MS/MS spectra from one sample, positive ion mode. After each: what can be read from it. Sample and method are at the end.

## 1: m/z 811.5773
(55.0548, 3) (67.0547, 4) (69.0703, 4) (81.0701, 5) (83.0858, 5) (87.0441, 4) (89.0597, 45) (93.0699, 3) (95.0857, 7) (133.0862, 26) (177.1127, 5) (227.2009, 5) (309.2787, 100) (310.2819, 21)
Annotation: Tentatively CCCCCCCCC=CCCCCCCCC(=O)OCCOCCOCCOCCOCCOCCOCCOCCOCCOCCOCCOCCO or a related isomer (C42H82O14, [M+H]+). Confidence 0.61. Elutes at 412 s.
Fragment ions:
67.0547 = C5H7+
69.0703 = C5H9+
81.0701 = C6H9+
83.0858 = C6H11+
87.0441 = C4H7O2+
89.0597 = C4H9O2+
95.0857 = C7H11+
133.0862 = C6H13O3+
177.1127 = C8H17O4+
227.2009 = C14H27O2+
309.2787 = C20H37O2+
Possible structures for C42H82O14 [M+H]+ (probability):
CCCCCCCCC=CCCCCCCCC(=O)OCCOCCOCCOCCOCCOCCOCCOCCOCCOCCOCCOCCO, p=0.61
CCCCCCCCC=CCCCCCCCC(=O)C(O)COCCOCCOCCOCCOCCOCCOCCOCCOCCOCCOCCO, p=0.04
something else, p=0.35

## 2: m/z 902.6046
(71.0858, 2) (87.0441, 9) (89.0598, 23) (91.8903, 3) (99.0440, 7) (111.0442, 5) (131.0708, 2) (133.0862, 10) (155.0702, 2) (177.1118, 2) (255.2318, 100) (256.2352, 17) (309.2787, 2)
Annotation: Tentative composition C44H88NO17+. Confidence 0.66. Elutes at 366 s.
Fragment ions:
87.0441 = C4H7O2+
89.0598 = C4H9O2+
99.0440 = C5H7O2+
111.0442 = C6H7O2+
133.0862 = C6H13O3+
255.2318 = C16H31O2+
Possible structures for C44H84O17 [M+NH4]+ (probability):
CCCCCCCCCCCCCC(=O)OCCOCCOCCOCCOCCOCCOCCOCCOCCOCCOCCOCCOC(=O)CCCCC(=O)O (in silico), p=0.10
something else, p=0.90

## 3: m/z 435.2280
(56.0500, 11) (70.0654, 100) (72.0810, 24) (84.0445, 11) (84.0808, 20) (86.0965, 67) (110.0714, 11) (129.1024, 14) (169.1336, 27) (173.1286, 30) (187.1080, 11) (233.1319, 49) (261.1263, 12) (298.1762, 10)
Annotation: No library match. No confident formula. Small ions: 173.1286 C8H17N2O2+, 169.1336 C9H17N2O+, 129.1024 C6H13N2O+, 110.0714 C5H8N3+, 86.0965 C5H12N+, 84.0808 C5H10N+, 84.0445 C4H6NO+, 72.0810 C4H10N+, 70.0654 C4H8N+, 56.0500 C3H6N+. Commonly read as 86.0965 (leucine or isoleucine immonium), 84.0808 (lysine or pipecolate immonium), 70.0654 (proline immonium), though other structures fit. Elutes at 138 s.

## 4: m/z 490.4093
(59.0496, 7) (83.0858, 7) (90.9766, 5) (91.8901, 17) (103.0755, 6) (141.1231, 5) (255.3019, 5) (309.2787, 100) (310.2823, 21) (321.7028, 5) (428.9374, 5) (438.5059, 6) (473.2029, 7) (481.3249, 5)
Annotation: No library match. No confident formula. Small ions: 103.0755 C5H11O2+, 83.0858 C6H11+, 59.0496 C3H7O+. Elutes at 446 s.

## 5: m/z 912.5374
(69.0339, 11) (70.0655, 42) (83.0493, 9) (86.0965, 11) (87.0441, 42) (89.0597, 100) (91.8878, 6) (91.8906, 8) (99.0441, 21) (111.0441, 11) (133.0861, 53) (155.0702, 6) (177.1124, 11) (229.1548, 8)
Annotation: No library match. No confident formula. Small ions: 155.0702 C8H11O3+, 133.0861 C6H13O3+, 111.0441 C6H7O2+, 99.0441 C5H7O2+, 89.0597 C4H9O2+, 87.0441 C4H7O2+, 86.0965 C5H12N+, 83.0493 C5H7O+, 70.0655 C4H8N+, 69.0339 C4H5O+. Commonly read as 133.0861 (polyethylene glycol unit), 89.0597 (polyethylene glycol unit), 70.0655 (proline immonium), though other structures fit. Elutes at 182 s.

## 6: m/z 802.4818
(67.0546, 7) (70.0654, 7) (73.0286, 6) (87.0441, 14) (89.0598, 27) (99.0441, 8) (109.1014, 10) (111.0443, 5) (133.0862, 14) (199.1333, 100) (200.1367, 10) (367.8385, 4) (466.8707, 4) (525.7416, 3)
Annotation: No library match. No confident formula. Small ions: 133.0862 C6H13O3+, 109.1014 C8H13+, 99.0441 C5H7O2+, 89.0598 C4H9O2+, 87.0441 C4H7O2+, 73.0286 C3H5O2+, 70.0654 C4H8N+, 67.0546 C5H7+. Commonly read as 89.0598 (polyethylene glycol unit), though other structures fit. Elutes at 230 s.

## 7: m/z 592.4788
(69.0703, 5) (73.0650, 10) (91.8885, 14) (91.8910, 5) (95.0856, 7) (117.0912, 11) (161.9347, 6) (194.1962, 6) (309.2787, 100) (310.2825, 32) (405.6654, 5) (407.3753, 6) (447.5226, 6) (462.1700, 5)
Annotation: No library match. No confident formula. Small ions: 117.0912 C6H13O2+, 95.0856 C7H11+, 73.0650 C4H9O+. Elutes at 450 s.

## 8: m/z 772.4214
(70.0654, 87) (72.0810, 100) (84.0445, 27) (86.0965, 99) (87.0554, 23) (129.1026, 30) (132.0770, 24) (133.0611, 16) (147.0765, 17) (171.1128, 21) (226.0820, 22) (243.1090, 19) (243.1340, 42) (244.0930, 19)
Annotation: Tentative composition C33H58N9O12+. Confidence 0.59. Elutes at 158 s.
Fragment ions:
70.0654 = C4H8N+
72.0810 = C4H10N+
84.0445 = C4H6NO+
86.0965 = C5H12N+
87.0554 = C3H7N2O+
129.1026 = C6H13N2O+
132.0770 = C4H10N3O2+
133.0611 = C4H9N2O3+
147.0765 = C5H11N2O3+
171.1128 = C8H15N2O2+
226.0820 = C9H12N3O4+
243.1090 = C9H15N4O4+
243.1340 = C11H19N2O4+
244.0930 = C9H14N3O5+

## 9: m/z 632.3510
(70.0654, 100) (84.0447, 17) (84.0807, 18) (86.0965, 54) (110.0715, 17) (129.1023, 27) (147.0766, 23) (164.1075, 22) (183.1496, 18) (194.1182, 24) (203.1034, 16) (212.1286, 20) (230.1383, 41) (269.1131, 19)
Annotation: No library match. Tentative formulas, best first: C28H50N5O11+ (score 0.12, explains 100%). Small ions: 164.1075 C10H14NO+, 147.0766 C5H11N2O3+, 129.1023 C6H13N2O+, 110.0715 C5H8N3+, 86.0965 C5H12N+, 84.0807 C5H10N+, 84.0447 C4H6NO+, 70.0654 C4H8N+. Commonly read as 110.0715 (histidine immonium), 86.0965 (leucine or isoleucine immonium), 84.0807 (lysine or pipecolate immonium), though other structures fit. Elutes at 132 s.

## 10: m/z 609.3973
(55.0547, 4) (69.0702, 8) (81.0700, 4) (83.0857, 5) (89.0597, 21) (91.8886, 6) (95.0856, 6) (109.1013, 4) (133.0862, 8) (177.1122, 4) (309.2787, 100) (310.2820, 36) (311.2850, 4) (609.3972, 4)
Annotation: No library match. No confident formula. Small ions: 133.0862 C6H13O3+, 95.0856 C7H11+, 89.0597 C4H9O2+, 69.0702 C5H9+. Commonly read as 89.0597 (polyethylene glycol unit), though other structures fit. Elutes at 416 s.

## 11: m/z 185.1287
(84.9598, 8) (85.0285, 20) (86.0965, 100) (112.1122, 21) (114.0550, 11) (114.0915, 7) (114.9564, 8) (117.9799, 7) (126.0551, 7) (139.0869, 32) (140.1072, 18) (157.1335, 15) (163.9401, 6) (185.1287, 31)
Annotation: C9H17N2O2+; most likely C9H16N2O2 as [M+H]+. No structure assigned. Likely class: Carboxylic acids and derivatives. Confidence 0.76. Elutes at 122 s.
Fragment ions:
85.0285 = C4H5O2+
86.0965 = C5H12N+ loss of C4H5NO2
112.1122 = C7H14N+ loss of C2H3NO2
114.0550 = C5H8NO2+ loss of C4H9N
114.0915 = C6H12NO+ loss of C3H5NO
126.0551 = C6H8NO2+ loss of C3H9N
139.0869 = C7H11N2O+ loss of C2H6O
140.1072 = C8H14NO+ loss of CH3NO
157.1335 = C8H17N2O+ loss of CO
185.1287 = precursor

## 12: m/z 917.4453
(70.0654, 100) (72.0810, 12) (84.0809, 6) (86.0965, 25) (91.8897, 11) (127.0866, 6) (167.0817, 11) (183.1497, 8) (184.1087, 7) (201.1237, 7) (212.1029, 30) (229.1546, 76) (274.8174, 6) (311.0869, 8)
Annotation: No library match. No confident formula. Small ions: 167.0817 C8H11N2O2+, 127.0866 C6H11N2O+, 86.0965 C5H12N+, 84.0809 C5H10N+, 72.0810 C4H10N+, 70.0654 C4H8N+. Commonly read as 86.0965 (leucine or isoleucine immonium), 70.0654 (proline immonium), though other structures fit. Elutes at 164 s.

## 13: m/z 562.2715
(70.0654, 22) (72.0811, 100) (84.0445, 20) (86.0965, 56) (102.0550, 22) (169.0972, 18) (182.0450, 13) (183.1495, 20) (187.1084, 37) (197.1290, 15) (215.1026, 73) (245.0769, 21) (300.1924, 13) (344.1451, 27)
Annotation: C23H40N5O11+; most likely C23H39N5O11 as [M+H]+. No structure assigned. A better scan would help confirm this. Confidence 0.76. Elutes at 79 s.
Fragment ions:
70.0654 = C4H8N+
72.0811 = C4H10N+
84.0445 = C4H6NO+
86.0965 = C5H12N+
102.0550 = C4H8NO2+
169.0972 = C8H13N2O2+
182.0450 = C8H8NO4+
183.1495 = C10H19N2O+
187.1084 = C8H15N2O3+
197.1290 = C10H17N2O2+
215.1026 = C9H15N2O4+
245.0769 = C9H13N2O6+
300.1924 = C14H26N3O4+
344.1451 = C14H22N3O7+

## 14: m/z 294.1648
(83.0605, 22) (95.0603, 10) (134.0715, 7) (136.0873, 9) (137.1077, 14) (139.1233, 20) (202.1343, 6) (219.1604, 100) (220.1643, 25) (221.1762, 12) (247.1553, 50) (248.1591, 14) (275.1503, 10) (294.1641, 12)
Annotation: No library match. No confident formula. Small ions: 139.1233 C8H15N2+, 137.1077 C8H13N2+, 136.0873 C7H10N3+, 134.0715 C7H8N3+, 95.0603 C5H7N2+, 83.0605 C4H7N2+. Elutes at 53 s.

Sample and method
Source: Lactobacillus gasseri
Mass spectrometer: Q Exactive
Preparation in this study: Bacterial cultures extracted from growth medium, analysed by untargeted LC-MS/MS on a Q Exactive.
Strain: G000014425 | Lactobacillus gasseri ATCC 33323 = JCM 1131
Data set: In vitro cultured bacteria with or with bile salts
